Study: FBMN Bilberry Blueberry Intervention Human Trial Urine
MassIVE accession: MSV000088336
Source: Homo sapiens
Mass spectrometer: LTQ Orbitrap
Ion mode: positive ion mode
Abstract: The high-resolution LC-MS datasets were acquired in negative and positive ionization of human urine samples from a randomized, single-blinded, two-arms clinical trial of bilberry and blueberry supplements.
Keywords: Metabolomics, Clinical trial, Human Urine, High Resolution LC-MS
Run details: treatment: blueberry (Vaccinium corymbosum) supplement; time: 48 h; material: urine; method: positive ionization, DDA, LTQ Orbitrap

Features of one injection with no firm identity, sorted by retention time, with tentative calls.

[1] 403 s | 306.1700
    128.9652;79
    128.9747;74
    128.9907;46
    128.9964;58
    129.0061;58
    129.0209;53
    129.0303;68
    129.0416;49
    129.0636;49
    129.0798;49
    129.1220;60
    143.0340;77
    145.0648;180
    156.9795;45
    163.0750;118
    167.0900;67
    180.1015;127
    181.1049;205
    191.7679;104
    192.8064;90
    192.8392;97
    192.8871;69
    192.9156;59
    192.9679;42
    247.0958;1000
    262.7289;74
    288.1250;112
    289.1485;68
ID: Best ion formula, uncertain: C17H24NO4+.
Peak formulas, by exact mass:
- 145.0648 C10H9O+
- 163.0750 C10H11O2+
- 180.1015 C10H14NO2+
- 247.0958 C14H15O4+

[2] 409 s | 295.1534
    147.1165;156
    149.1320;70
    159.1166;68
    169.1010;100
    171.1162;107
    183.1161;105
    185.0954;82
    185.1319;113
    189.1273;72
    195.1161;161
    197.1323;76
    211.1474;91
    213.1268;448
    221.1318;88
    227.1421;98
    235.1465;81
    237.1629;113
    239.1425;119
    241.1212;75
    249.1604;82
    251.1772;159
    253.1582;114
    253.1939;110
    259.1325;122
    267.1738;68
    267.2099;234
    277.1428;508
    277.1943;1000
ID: C16H23O5+; most likely C16H22O5 as [M+H]+. No structure assigned. Much of the strong signal is not assigned to this ion.

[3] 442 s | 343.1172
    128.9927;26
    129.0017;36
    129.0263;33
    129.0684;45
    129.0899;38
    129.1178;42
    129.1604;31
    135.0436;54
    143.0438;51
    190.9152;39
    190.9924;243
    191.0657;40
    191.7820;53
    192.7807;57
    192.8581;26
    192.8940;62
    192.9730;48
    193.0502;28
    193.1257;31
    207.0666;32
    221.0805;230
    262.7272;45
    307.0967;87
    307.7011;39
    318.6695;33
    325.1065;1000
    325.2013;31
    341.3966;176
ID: C19H19O6+; most likely C19H18O6 as [M+H]+. No structure assigned.
Peak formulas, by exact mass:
- 135.0436 C8H7O2+
- 221.0805 C12H13O4+
- 307.0967 C19H15O4+
- 325.1065 C19H17O5+

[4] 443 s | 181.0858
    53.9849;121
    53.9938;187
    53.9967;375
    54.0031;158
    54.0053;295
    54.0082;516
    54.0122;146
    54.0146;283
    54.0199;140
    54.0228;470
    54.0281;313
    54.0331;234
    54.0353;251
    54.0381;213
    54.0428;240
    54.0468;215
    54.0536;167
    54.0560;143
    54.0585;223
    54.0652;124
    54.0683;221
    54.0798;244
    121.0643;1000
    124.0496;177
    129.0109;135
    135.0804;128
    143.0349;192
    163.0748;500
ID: C10H13O3+; most likely C10H12O3 as [M+H]+. No structure assigned. Much of the strong signal is not assigned to this ion.

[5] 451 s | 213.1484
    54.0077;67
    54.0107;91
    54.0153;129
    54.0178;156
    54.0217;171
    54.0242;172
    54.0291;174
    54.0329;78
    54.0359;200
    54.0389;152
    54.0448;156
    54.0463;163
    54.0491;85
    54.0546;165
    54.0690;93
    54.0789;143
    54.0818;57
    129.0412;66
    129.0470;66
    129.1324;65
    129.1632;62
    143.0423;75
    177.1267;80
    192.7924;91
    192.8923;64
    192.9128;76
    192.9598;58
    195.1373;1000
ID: C12H21O3+; most likely C12H20O3 as [M+H]+. No structure assigned. Much of the strong signal is not assigned to this ion.

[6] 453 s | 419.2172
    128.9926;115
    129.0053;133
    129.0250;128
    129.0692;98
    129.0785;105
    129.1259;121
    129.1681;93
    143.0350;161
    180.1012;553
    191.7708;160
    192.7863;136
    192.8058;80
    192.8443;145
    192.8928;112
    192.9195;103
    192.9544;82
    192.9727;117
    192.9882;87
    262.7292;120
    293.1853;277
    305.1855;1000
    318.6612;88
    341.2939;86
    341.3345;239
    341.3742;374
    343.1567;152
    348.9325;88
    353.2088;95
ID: Best ion formula, uncertain: C22H31N2O6+.
Peak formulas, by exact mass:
- 128.9926 C3HN2O4+
- 129.0053 C4H3NO4+•
- 129.0692 C10H9+
- 180.1012 C10H14NO2+
- 293.1853 C16H25N2O3+
- 305.1855 C17H25N2O3+

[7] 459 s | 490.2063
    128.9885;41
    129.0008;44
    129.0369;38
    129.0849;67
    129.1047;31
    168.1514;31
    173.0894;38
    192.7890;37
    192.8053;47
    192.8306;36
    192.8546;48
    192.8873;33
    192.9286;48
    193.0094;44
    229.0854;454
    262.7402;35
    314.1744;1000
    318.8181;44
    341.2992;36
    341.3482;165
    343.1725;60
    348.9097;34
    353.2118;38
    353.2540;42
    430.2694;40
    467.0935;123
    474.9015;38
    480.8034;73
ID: C25H32NO9+; most likely C25H31NO9 as [M+H]+. No structure assigned.
Peak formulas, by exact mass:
- 229.0854 C14H13O3+
- 314.1744 C19H24NO3+
